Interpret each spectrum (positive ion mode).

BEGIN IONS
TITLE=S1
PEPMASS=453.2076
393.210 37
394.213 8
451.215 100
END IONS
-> Ion formula probably C18H38KO10+. This ion alone may not settle the call. Much of the strong signal is not assigned to this ion. Elutes at 177 s.

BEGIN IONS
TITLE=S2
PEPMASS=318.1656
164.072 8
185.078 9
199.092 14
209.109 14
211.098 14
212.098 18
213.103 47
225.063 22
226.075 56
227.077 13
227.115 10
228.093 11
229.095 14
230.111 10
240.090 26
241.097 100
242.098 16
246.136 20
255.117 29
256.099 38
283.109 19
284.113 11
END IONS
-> Likely calcium adduct ion: CaC13H30N2O2S+. Elutes at 205 s.

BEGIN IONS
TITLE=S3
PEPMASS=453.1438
168.080 12
169.063 6 C6H14ClO3+
178.067 6 C13H8N+
183.064 2
193.075 2
194.073 43
195.077 13
196.075 30
197.083 5 C11H9N4+
205.076 22
206.059 16 C8H13ClNO3+
206.080 7
207.069 7
208.066 6
222.076 15
223.087 100
224.090 17
251.094 25
END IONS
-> [M+H]+ of C22H21ClN6O3; a weak lead is CCCCc1nc(Cl)c(C(=O)O)n1Cc1ccc(-c2ccc(O)cc2-c2nn[nH]n2)cc1 or something close to it. Elutes at 285 s.
Possible structures for C22H21ClN6O3 [M+H]+ (probability): CCCCc1nc(Cl)c(C(=O)O)n1Cc1ccc(-c2ccccc2-c2nn[nH]n2)c(O)c1 (in silico) 0.09; CCCCc1nc(Cl)c(C(=O)O)n1Cc1ccc(-c2ccc(O)cc2-c2nn[nH]n2)cc1 0.08; CCCCc1nc(Cl)c(C(=O)O)n1Cc1ccc(-c2cc(O)ccc2-c2nn[nH]n2)cc1 (in silico) 0.04; other 0.79

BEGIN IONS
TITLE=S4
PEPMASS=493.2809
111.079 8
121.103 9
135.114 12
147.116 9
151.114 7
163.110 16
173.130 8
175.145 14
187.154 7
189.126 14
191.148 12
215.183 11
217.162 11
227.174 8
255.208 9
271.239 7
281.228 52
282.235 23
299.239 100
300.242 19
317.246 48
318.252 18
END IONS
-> Mass differences fit C6H8O6 to 317.246. Small ions: 121.103 C9H13+. No confident formula. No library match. Elutes at 298 s.

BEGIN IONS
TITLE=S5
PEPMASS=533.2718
135.115 6
149.137 8
199.022 18 C6H8NaO6+
322.264 5
357.240 100 C21H34NaO3+
358.241 22
395.027 5
415.317 5
533.270 12 C27H42NaO9+ (precursor)
END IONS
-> Likely formula C27H42O9 ([M+Na]+, ion C27H42NaO9+). Elutes at 298 s.
Possible structures for C27H42O9 [M+Na]+ (probability): 17alpha-hydroxypregnanolone glucuronide, CC(=O)C1(O)CCC2C3CCC4CC(OC5OC(C(=O)O)C(O)C(O)C5O)CCC4(C)C3CCC21C 0.08; CC12CCC(O)CC1CCC1C2CCC2(C)C(C(=O)COC3OC(C(=O)O)C(O)C(O)C3O)CCC12 0.06; other 0.86

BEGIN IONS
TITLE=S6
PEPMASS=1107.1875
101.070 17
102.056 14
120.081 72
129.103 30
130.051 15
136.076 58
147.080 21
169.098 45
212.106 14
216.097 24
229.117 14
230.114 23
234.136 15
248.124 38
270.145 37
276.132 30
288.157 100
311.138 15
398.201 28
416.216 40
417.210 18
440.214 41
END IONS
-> Small ions: 120.081 C8H10N+, 102.056 C4H8NO2+. Commonly read as 120.081 (phenylalanine immonium), though other structures fit. No confident formula. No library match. Elutes at 333 s.

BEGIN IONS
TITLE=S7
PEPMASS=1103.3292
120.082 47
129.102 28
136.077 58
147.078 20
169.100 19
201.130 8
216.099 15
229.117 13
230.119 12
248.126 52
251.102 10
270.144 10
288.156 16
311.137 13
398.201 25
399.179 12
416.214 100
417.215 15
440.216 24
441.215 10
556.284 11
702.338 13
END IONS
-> Small ions: 136.077 C8H10NO+, 120.082 C8H10N+. Commonly read as 136.077 (tyrosine immonium), 120.082 (phenylalanine immonium), though other structures fit. No confident formula. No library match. Elutes at 355 s.

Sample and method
Organism: Homo sapiens
Instrument: maXis
Study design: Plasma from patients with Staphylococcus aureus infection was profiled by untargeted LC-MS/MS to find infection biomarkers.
Material: plasma
Project: S aureus infection biomarkers
Keywords: GNPS, Metabolomics, plasma, human
